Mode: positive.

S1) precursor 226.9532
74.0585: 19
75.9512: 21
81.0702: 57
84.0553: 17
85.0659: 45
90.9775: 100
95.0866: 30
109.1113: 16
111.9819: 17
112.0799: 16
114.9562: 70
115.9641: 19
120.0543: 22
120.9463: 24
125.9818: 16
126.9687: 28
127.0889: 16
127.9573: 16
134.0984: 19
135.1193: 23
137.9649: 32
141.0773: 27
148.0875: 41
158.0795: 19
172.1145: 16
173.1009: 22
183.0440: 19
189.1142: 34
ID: Unassigned. Retention time: 10.8 min.

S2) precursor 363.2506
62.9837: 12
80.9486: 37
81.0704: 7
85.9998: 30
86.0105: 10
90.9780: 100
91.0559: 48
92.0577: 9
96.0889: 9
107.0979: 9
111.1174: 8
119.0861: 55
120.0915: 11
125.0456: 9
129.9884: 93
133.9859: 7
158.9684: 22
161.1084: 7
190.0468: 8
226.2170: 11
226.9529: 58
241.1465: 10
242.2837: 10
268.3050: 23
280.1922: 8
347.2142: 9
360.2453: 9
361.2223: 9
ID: Fragments with one fitting formula: 119.0861 C9H11+, 111.1174 C8H15+, 81.0704 C6H9+. Retention time: 11.2 min.

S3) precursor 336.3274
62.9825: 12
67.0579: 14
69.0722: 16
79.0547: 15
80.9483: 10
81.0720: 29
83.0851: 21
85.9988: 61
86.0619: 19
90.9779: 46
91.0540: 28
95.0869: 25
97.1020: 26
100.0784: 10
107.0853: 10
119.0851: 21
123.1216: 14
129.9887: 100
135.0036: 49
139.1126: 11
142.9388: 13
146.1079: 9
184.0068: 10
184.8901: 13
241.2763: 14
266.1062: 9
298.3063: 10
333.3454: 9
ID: Fragments with one fitting formula: 97.1020 C7H13+, 95.0869 C7H11+, 83.0851 C6H11+, 79.0547 C6H7+. Retention time: 11.2 min.

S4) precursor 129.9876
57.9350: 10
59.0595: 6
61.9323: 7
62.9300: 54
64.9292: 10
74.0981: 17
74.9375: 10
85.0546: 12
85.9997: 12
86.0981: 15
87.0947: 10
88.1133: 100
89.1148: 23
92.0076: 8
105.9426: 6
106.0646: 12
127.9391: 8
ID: No confident match or formula. Retention time: 11.2 min.

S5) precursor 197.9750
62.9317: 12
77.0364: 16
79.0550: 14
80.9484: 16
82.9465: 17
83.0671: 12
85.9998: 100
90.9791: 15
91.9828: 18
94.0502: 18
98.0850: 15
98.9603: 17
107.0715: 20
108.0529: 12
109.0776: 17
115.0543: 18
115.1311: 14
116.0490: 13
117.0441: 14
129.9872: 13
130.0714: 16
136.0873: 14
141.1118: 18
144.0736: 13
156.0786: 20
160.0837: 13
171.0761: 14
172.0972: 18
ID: Unassigned. Retention time: 11.3 min.

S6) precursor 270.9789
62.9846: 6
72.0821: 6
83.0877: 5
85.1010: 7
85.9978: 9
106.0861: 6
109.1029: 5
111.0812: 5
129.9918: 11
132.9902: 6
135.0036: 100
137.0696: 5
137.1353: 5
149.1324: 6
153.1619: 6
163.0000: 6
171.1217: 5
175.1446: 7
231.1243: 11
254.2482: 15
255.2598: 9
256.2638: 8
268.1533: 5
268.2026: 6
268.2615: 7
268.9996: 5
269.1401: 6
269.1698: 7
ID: No annotation. Retention time: 11.3 min.

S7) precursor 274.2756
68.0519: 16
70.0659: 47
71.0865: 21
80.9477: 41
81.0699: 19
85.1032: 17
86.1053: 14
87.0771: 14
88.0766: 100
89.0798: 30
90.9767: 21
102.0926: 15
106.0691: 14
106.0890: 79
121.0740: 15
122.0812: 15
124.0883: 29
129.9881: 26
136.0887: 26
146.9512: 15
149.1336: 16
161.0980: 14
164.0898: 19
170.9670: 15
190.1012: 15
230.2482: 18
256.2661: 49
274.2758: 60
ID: [M+H]+ of C16H35NO2; a weak lead is Lauryldiethanolamine, CCCCCCCCCCCCN(CCO)CCO or something close to it. Much of the strong signal is not assigned to this ion. Retention time: 11.3 min.

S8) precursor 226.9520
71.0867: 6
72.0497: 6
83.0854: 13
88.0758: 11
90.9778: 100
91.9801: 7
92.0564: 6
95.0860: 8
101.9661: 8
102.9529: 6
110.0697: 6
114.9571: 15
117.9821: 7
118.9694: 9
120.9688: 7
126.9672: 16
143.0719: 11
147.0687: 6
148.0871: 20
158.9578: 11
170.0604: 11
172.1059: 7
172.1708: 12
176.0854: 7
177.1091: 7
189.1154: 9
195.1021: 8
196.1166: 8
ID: Not annotated. Retention time: 11.3 min.

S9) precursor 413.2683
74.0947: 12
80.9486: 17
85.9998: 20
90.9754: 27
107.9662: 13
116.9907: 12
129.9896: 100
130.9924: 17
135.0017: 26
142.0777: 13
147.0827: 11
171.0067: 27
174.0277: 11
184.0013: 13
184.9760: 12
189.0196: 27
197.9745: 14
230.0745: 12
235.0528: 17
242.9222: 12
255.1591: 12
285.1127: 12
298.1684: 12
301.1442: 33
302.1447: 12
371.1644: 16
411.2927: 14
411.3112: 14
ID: Best ion formula, uncertain: C24H38NaO4+. This scan alone may not settle the call. Much of the strong signal is not assigned to this ion. Retention time: 11.4 min.

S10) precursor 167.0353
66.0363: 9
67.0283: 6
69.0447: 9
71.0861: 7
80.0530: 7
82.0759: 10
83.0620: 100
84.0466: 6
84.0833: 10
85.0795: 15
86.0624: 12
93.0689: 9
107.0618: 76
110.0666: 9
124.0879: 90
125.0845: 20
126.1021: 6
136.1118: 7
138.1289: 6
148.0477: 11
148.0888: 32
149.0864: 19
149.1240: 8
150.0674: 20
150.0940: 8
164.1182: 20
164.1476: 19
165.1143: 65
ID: Fragments with one fitting formula: 67.0283 C3H3N2+. Retention time: 11.6 min.

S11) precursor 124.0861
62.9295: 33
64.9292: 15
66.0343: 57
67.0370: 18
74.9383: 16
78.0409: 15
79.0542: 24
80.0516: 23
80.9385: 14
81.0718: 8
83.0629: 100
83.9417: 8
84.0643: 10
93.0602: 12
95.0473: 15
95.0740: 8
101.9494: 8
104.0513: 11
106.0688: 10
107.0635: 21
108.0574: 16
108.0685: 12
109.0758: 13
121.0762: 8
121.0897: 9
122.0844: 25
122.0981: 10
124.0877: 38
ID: Composition C6H10N3+; not identified further. This scan alone may not settle the call. Much of the strong signal is not assigned to this ion. Retention time: 11.6 min.

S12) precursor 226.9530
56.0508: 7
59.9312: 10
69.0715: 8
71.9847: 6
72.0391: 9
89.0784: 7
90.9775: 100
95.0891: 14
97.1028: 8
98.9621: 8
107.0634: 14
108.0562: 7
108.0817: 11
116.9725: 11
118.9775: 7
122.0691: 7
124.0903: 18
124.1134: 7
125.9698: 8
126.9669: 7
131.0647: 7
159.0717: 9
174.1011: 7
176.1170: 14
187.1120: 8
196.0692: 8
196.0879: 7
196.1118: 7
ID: Reads as salt cluster ion (C3HO4F3Na3+). This scan alone may not settle the call. Estimated probability 0.94. Retention time: 11.7 min.

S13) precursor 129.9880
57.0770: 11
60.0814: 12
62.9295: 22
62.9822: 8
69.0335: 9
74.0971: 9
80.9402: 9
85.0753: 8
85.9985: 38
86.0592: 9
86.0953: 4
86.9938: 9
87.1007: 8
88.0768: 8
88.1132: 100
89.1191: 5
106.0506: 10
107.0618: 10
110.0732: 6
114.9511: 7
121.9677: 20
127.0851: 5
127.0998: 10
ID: Losses from the precursor: CO2 to 85.9985. Retention time: 11.7 min.

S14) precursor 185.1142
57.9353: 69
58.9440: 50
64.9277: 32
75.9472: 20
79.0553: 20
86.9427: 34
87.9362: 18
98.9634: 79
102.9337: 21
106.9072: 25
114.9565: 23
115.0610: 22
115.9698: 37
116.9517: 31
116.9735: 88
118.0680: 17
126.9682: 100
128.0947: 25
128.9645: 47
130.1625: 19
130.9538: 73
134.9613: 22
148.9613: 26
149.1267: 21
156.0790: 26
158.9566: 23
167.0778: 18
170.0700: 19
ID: Not annotated. Retention time: 11.8 min.

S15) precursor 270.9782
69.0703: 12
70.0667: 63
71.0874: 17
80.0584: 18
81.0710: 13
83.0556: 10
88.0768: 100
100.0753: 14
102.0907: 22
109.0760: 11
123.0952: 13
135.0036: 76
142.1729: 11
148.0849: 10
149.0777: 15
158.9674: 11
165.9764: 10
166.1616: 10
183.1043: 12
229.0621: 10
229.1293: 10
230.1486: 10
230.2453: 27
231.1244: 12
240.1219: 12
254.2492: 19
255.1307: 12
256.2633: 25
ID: Fragments with one fitting formula: 69.0703 C5H9+. Retention time: 11.8 min.

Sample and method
Organism or sample type: Fusarium domesticum
Instrument: impact
Preparation in this study: Fungi grown alone on cheese curd agar; UPLC C18 gradient 10-100% acetonitrile over 12 min, held at 100% for 2 min; MS2 on qTOF (Bruker impact).
Strain: 554A
Medium: cheese curd agar
Treatment: monoculture (no partner)
Dataset: Fungi IKproject pooledbiologicalreplicates MS2
